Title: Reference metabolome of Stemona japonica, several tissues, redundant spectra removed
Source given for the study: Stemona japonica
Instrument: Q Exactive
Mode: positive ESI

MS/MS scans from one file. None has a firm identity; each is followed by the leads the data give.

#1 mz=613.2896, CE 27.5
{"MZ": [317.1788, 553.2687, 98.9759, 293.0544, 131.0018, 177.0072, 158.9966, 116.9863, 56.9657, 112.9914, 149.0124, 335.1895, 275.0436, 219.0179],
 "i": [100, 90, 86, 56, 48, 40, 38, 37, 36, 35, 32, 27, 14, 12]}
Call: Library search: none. No formula scored well. Mass differences fit C2H4O2 to 553.2687.

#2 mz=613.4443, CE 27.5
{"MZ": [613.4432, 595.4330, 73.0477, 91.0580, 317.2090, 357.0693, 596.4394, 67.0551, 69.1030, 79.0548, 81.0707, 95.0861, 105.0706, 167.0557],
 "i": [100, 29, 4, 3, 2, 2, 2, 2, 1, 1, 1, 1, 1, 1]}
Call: Ion C36H62NaO6+, likely [M+Na]+ of C36H62O6; structure open.
Fragment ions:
- 613.4432: precursor
- 595.4330: C36H60NaO5+ (loss of H2O)
- 317.2090: C18H30NaO3+
- 105.0706: C8H9+
- 95.0861: C7H11+
- 81.0707: C6H9+
- 79.0548: C6H7+
- 67.0551: C5H7+

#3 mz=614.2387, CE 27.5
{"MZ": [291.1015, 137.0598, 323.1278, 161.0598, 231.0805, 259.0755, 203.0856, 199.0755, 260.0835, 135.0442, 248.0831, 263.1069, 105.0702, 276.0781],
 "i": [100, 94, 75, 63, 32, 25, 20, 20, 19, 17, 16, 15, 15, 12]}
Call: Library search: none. Tentative formulas, best first: C35H36NO9+ (97% of fragment height). Under C35H36NO9+: peaks explained: 323.1278 C20H19O4+, 291.1015 C19H15O3+, 263.1069 C18H15O2+, 259.0755 C18H11O2+, 231.0805 C17H11O+, 203.0856 C16H11+, 199.0755 C13H11O2+, 161.0598 C10H9O2+, 137.0598 C8H9O2+, 135.0442 C8H7O2+, 105.0702 C8H9+.

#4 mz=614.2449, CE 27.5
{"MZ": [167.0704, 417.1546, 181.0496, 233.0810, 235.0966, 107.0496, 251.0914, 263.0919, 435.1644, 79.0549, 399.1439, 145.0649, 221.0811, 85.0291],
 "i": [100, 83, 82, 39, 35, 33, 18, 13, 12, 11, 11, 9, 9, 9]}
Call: [M+NH4]+ of C28H36O14; a weak lead is COc1cc(C(=O)C2COC(c3cc(OC)c(OC4OC(CO)C(O)C(O)C4O)c(OC)c3)C2CO)cc(OC)c1O or something close to it. Class: Lignan glycosides.
Fragment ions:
- 435.1644: C22H27O9+
- 417.1546: C22H25O8+
- 263.0919: C14H15O5+
- 251.0914: C13H15O5+
- 235.0966: C13H15O4+
- 233.0810: C13H13O4+
- 221.0811: C12H13O4+
- 181.0496: C9H9O4+
- 167.0704: C9H11O3+
- 145.0649: C10H9O+
- 107.0496: C7H7O+
- 85.0291: C4H5O2+
- 79.0549: C6H7+

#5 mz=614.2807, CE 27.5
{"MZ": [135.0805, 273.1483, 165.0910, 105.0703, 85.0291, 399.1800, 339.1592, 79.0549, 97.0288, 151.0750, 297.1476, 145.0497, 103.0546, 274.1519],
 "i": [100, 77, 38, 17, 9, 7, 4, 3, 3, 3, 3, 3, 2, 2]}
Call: Tentative composition C29H44NO13+.
Fragment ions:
- 273.1483: C17H21O3+
- 165.0910: C10H13O2+
- 135.0805: C9H11O+
- 105.0703: C8H9+
- 85.0291: C4H5O2+

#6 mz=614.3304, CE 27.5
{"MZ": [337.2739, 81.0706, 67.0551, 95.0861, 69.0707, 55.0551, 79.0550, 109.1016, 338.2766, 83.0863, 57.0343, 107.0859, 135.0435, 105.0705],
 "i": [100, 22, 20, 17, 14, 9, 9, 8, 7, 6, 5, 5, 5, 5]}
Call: Tentatively the lipid LPI 18:2 (C27H49O12P, [M+NH4]+).
Fragment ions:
- 337.2739: C21H37O3+
- 135.0435: C8H7O2+
- 109.1016: C8H13+
- 107.0859: C8H11+
- 105.0705: C8H9+
- 95.0861: C7H11+
- 83.0863: C6H11+
- 81.0706: C6H9+
- 79.0550: C6H7+
- 69.0707: C5H9+
- 67.0551: C5H7+
- 57.0343: C3H5O+
- 55.0551: C4H7+

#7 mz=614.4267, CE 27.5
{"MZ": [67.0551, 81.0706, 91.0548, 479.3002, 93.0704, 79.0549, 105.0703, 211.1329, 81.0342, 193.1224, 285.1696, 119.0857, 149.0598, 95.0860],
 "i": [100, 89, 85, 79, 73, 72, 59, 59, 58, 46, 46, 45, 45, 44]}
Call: Ion C33H60NO9+, likely [M+NH4]+ of C33H56O9; structure open.
Fragment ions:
- 285.1696: C15H25O5+
- 211.1329: C12H19O3+
- 193.1224: C12H17O2+
- 149.0598: C9H9O2+
- 119.0857: C9H11+
- 105.0703: C8H9+
- 95.0860: C7H11+
- 93.0704: C7H9+
- 91.0548: C7H7+
- 81.0706: C6H9+
- 81.0342: C5H5O+
- 79.0549: C6H7+
- 67.0551: C5H7+

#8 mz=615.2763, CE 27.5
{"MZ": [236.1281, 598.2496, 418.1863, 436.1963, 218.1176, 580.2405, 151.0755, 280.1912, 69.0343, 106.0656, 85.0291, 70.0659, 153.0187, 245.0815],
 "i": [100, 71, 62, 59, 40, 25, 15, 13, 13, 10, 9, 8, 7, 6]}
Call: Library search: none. Tentative formulas, best first: C28H43N2O13+ (84% of fragment height). Under C28H43N2O13+: fragment formulas: 598.2496 C28H40NO13+, 580.2405 C28H38NO12+, 436.1963 C22H30NO8+, 418.1863 C22H28NO7+, 280.1912 C16H26NO3+, 245.0815 C14H13O4+, 236.1281 C13H18NO3+, 218.1176 C13H16NO2+, 153.0187 C7H5O4+, 151.0755 C9H11O2+, 106.0656 C7H8N+, 85.0291 C4H5O2+, 70.0659 C4H8N+, 69.0343 C4H5O+. Mass differences fit NH3 to 598.2496, H2O + NH3 to 580.2405.

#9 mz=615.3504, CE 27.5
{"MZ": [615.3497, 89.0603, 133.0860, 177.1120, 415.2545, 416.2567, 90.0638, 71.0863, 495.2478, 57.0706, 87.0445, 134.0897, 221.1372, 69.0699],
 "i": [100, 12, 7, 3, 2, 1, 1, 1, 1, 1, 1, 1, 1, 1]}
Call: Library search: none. No formula scored well. By mass alone: 133.0860 C6H13O3+, 89.0603 C4H9O2+, 87.0445 C4H7O2+.

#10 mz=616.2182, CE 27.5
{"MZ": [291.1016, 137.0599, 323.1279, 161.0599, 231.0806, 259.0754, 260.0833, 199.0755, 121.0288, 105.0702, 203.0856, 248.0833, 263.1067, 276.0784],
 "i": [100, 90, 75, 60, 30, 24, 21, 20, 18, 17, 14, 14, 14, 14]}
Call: Likely Quiquesetinerviusin a, COc1cc(C2Oc3c(OC)cc(C=CCOC(=O)c4ccc(O)cc4)cc3C2COC(=O)c2ccc(O)cc2)ccc1O (C34H30O10, [M+NH4]+).
Fragment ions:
- 323.1279: C20H19O4+
- 291.1016: C19H15O3+
- 276.0784: C18H12O3+•
- 263.1067: C18H15O2+
- 260.0833: C18H12O2+•
- 259.0754: C18H11O2+
- 248.0833: C17H12O2+•
- 231.0806: C17H11O+
- 203.0856: C16H11+
- 199.0755: C13H11O2+
- 161.0599: C10H9O2+
- 137.0599: C8H9O2+
- 121.0288: C7H5O2+
- 105.0702: C8H9+
Ranked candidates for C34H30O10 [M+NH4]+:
- Quiquesetinerviusin a, COc1cc(C2Oc3c(OC)cc(C=CCOC(=O)c4ccc(O)cc4)cc3C2COC(=O)c2ccc(O)cc2)ccc1O: 72%
- other: 28%

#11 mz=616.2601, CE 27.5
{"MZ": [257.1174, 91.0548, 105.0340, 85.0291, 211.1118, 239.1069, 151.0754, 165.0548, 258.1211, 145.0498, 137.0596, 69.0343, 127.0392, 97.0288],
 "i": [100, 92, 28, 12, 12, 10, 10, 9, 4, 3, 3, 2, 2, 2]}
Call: Tentative composition C28H42NO14+.
Fragment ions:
- 257.1174: C16H17O3+
- 239.1069: C16H15O2+
- 211.1118: C15H15O+
- 165.0548: C9H9O3+
- 151.0754: C9H11O2+
- 105.0340: C7H5O+
- 91.0548: C7H7+
- 85.0291: C4H5O2+
Ranked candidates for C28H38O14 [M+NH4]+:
- COc1cccc2c(OC3OC(COC4OC(CO)C(O)C(O)C4O)C(O)C(O)C3O)c3c(c(O)c12)C(C)OC(C)C3: 26%
- other: 74%

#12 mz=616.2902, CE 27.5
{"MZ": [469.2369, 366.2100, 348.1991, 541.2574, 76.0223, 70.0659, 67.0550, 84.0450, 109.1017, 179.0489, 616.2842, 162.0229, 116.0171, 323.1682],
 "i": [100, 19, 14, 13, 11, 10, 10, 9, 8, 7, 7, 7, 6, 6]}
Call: Ion C28H46N3O10S+, likely [M+H]+ of C28H45N3O10S; structure open. Class: Carboxylic acids and derivatives.
Fragment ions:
- 616.2842: precursor
- 541.2574: C26H41N2O8S+ (loss of C2H5NO2)
- 469.2369: C23H37N2O6S+
- 366.2100: C20H32NO3S+
- 348.1991: C20H30NO2S+
- 323.1682: C18H27O3S+
- 162.0229: C5H8NO3S+
- 116.0171: C4H6NOS+
- 109.1017: C8H13+
- 84.0450: C4H6NO+
- 76.0223: C2H6NS+
- 70.0659: C4H8N+
- 67.0550: C5H7+

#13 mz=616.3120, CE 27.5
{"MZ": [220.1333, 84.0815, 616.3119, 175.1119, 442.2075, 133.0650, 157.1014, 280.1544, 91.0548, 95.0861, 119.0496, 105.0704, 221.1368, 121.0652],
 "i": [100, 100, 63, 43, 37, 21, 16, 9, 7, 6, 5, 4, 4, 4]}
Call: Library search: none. No formula scored well. By mass alone: 157.1014 C12H13+, 95.0861 C7H11+, 91.0548 C7H7+.

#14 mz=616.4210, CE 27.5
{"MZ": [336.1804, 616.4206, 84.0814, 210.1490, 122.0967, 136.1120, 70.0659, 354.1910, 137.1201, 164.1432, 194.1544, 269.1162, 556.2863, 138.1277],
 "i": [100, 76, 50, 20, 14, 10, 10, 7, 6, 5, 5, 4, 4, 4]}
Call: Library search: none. Tentative formulas, best first: C36H58NO7+ (82% of fragment height). Under C36H58NO7+: fragment formulas: 354.1910 C18H28NO6+, 336.1804 C18H26NO5+, 210.1490 C12H20NO2+, 194.1544 C12H20NO+, 164.1432 C11H18N+, 138.1277 C9H16N+, 136.1120 C9H14N+, 122.0967 C8H12N+, 84.0814 C5H10N+, 70.0659 C4H8N+.

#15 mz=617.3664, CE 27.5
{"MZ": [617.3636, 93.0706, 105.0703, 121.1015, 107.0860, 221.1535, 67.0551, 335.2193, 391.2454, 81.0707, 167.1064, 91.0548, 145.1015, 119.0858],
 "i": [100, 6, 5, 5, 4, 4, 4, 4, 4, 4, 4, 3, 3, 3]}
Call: Ion C33H54NaO9+, likely [M+Na]+ of C33H54O9; structure open.
Fragment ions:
- 617.3636: precursor
- 391.2454: C21H36NaO5+
- 335.2193: C18H32NaO4+
- 221.1535: C14H21O2+
- 167.1064: C10H15O2+
- 145.1015: C11H13+
- 121.1015: C9H13+
- 119.0858: C9H11+
- 107.0860: C8H11+
- 105.0703: C8H9+
- 93.0706: C7H9+
- 91.0548: C7H7+
- 81.0707: C6H9+
- 67.0551: C5H7+

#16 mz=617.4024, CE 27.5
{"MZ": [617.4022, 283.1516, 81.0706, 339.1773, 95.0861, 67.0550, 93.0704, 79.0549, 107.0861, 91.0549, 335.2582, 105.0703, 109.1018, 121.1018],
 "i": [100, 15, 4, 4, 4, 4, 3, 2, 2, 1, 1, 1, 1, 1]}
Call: Ion C34H58NaO8+, likely [M+Na]+ of C34H58O8; structure open.
Fragment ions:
- 617.4022: precursor
- 339.1773: C16H28NaO6+
- 335.2582: C21H35O3+
- 283.1516: C13H24NaO5+
- 121.1018: C9H13+
- 109.1018: C8H13+
- 107.0861: C8H11+
- 105.0703: C8H9+
- 95.0861: C7H11+
- 93.0704: C7H9+
- 91.0549: C7H7+
- 81.0706: C6H9+
- 79.0549: C6H7+
- 67.0550: C5H7+

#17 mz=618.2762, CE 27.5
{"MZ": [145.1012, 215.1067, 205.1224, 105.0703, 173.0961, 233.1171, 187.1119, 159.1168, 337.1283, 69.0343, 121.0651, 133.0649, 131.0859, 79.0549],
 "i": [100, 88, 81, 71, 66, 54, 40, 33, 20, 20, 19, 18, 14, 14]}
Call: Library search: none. Tentative formulas, best first: C28H44NO14+ (86% of fragment height). If right, neutral C28H40O14, [M+NH4]+. Under C28H44NO14+: assigned ions: 337.1283 C17H21O7+, 233.1171 C14H17O3+, 215.1067 C14H15O2+, 205.1224 C13H17O2+, 187.1119 C13H15O+, 173.0961 C12H13O+, 159.1168 C12H15+, 145.1012 C11H13+, 133.0649 C9H9O+, 131.0859 C10H11+, 121.0651 C8H9O+, 105.0703 C8H9+, 79.0549 C6H7+, 69.0343 C4H5O+.

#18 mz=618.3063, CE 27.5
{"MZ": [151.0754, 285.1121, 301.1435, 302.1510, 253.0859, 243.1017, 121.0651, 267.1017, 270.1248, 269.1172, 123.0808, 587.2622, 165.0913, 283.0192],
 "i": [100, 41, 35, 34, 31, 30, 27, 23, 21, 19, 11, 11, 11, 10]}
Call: Ion C36H44NO8+, likely [M+NH4]+ of C36H40O8; structure open.
Fragment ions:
- 587.2622: C35H39O8+ (loss of CH5N)
- 302.1510: C18H22O4+•
- 301.1435: C18H21O4+
- 285.1121: C17H17O4+
- 270.1248: C17H18O3+•
- 269.1172: C17H17O3+
- 267.1017: C17H15O3+
- 253.0859: C16H13O3+
- 243.1017: C15H15O3+
- 165.0913: C10H13O2+
- 151.0754: C9H11O2+
- 123.0808: C8H11O+
- 121.0651: C8H9O+
Ranked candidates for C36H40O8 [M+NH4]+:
- COc1cc2c(cc1OC)Cc1cc(OC)c(OC)cc1Cc1cc(OC)c(OC)cc1Cc1cc(OC)c(OC)cc1C2: 18%
- COc1cc(OC)c2cc1Cc1cc(OC)c(OC)cc1Cc1cc(c(OC)cc1OC)Cc1cc(c(OC)cc1OC)C2: 17%
- COc1cc(OC)c2cc1Cc1cc(OC)c(OC)cc1Cc1cc(c(OC)cc1OC)Cc1cc(OC)c(OC)cc1C2: 8%
- COc1cc2c(OC)cc1Cc1cc(OC)c(cc1OC)Cc1cc(OC)c(cc1OC)Cc1cc(OC)c(cc1OC)C2: 6%
- other: 51%

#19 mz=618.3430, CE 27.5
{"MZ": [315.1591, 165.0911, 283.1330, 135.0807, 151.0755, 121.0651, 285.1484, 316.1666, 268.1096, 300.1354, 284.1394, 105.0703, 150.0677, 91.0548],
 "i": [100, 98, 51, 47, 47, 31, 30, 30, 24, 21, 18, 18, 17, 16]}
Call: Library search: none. Tentative formulas, best first: C37H48NO7+ (93% of fragment height). Under C37H48NO7+: fragment formulas: 315.1591 C19H23O4+, 285.1484 C18H21O3+, 283.1330 C18H19O3+, 165.0911 C10H13O2+, 151.0755 C9H11O2+, 135.0807 C9H11O+, 121.0651 C8H9O+, 105.0703 C8H9+, 91.0548 C7H7+.

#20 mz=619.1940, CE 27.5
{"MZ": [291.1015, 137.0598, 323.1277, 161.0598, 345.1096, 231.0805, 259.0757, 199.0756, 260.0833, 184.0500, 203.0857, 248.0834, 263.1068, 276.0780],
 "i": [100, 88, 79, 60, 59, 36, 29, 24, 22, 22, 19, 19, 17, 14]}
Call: Ion C35H32NaO9+, likely [M+Na]+ of C35H32O9; structure open.
Fragment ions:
- 345.1096: C20H18NaO4+
- 323.1277: C20H19O4+
- 291.1015: C19H15O3+
- 276.0780: C18H12O3+•
- 263.1068: C18H15O2+
- 260.0833: C18H12O2+•
- 259.0757: C18H11O2+
- 248.0834: C17H12O2+•
- 231.0805: C17H11O+
- 203.0857: C16H11+
- 199.0756: C13H11O2+
- 184.0500: C10H9NaO2+•
- 161.0598: C10H9O2+
- 137.0598: C8H9O2+

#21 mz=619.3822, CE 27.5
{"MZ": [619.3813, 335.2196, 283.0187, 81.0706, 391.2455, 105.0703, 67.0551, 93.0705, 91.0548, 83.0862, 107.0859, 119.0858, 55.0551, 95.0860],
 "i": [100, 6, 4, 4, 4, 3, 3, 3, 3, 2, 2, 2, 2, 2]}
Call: Ion C33H56NaO9+, likely [M+Na]+ of C33H56O9; structure open.
Fragment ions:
- 619.3813: precursor
- 391.2455: C21H36NaO5+
- 335.2196: C18H32NaO4+
- 119.0858: C9H11+
- 107.0859: C8H11+
- 105.0703: C8H9+
- 95.0860: C7H11+
- 93.0705: C7H9+
- 91.0548: C7H7+
- 83.0862: C6H11+
- 81.0706: C6H9+
- 67.0551: C5H7+
- 55.0551: C4H7+

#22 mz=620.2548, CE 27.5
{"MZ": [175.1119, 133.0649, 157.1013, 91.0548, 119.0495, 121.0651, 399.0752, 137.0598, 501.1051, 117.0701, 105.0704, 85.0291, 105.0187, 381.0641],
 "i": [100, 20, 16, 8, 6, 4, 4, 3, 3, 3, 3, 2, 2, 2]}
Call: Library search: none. Tentative formulas, best first: C40H34N3O4+ (87% of fragment height). By mass alone: 157.1013 C12H13+, 91.0548 C7H7+.

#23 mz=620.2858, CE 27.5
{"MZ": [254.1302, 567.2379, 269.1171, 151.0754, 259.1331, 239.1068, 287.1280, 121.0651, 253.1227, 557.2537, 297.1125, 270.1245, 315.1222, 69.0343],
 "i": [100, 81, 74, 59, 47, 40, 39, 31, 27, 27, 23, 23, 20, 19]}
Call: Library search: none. Tentative formulas, best first: C35H42NO9+ (96% of fragment height). By mass alone: 121.0651 C8H9O+.

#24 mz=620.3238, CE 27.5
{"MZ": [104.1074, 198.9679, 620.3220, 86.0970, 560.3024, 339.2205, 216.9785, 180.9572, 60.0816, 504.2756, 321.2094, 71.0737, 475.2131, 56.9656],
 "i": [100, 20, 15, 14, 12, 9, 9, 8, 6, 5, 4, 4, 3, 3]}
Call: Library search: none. No formula scored well. Mass differences fit C2H4O2 to 560.3024. By mass alone: 104.1074 C5H14NO+, 86.0970 C5H12N+.

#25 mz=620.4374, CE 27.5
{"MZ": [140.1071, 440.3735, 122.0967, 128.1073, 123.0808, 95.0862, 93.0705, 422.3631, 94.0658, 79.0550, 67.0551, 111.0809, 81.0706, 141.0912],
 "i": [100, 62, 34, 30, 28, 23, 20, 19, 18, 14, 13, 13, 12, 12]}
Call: Likely the lipid HexCer 26:1;O4 (C32H61NO10, [M+H]+).
Fragment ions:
- 440.3735: C26H50NO4+
- 422.3631: C26H48NO3+
- 141.0912: C8H13O2+
- 140.1071: C8H14NO+
- 128.1073: C7H14NO+
- 123.0808: C8H11O+
- 122.0967: C8H12N+
- 111.0809: C7H11O+
- 95.0862: C7H11+
- 94.0658: C6H8N+
- 93.0705: C7H9+
- 81.0706: C6H9+
- 79.0550: C6H7+
- 67.0551: C5H7+

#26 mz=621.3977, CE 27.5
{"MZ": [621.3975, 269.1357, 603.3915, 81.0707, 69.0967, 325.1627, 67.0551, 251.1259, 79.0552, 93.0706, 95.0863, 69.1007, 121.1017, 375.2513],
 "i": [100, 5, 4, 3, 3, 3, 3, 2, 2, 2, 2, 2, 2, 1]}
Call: Tentative composition C33H58NaO9+.
Fragment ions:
- 621.3975: precursor
- 375.2513: C21H36NaO4+
- 325.1627: C15H26NaO6+
- 269.1357: C12H22NaO5+
- 251.1259: C12H20NaO4+
- 121.1017: C9H13+
- 95.0863: C7H11+
- 93.0706: C7H9+
- 81.0707: C6H9+
- 79.0552: C6H7+
- 67.0551: C5H7+

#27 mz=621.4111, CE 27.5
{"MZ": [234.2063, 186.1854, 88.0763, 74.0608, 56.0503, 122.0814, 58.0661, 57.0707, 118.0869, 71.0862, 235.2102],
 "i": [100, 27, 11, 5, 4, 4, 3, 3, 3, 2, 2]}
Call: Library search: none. Tentative formulas, best first: C34H57N2O8+ (69% of fragment height). Under C34H57N2O8+: peaks explained: 234.2063 C12H28NO3+, 186.1854 C11H24NO+, 88.0763 C4H10NO+, 74.0608 C3H8NO+, 56.0503 C3H6N+.

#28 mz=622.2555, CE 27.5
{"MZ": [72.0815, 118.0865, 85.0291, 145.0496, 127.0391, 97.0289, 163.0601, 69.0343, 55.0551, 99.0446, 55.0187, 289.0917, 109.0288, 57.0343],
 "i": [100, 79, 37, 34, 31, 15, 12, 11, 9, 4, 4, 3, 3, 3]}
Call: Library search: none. No formula scored well. By mass alone: 163.0601 C6H11O5+, 145.0496 C6H9O4+, 127.0391 C6H7O3+, 118.0865 C5H12NO2+, 97.0289 C5H5O2+, 85.0291 C4H5O2+.

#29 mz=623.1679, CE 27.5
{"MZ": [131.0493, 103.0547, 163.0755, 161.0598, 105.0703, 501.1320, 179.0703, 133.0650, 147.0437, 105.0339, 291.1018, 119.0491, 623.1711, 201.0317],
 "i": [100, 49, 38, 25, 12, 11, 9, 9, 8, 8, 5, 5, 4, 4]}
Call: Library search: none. No formula scored well. By mass alone: 105.0703 C8H9+, 103.0547 C8H7+.
